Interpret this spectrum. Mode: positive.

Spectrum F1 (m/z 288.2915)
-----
m/z 56.049, Int. 43 = C3H6N+
m/z 57.070, Int. 100 = C4H9+
m/z 58.067, Int. 15
m/z 70.065, Int. 41 = C4H8N+
-----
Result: Best ion formula, uncertain: C17H38NO2+. A better scan would help confirm this. Elutes at 2.1 min.

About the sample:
Species: Antarctic bacteria
MS platform: Agilent QTOF
Medium: ISP4
Dataset: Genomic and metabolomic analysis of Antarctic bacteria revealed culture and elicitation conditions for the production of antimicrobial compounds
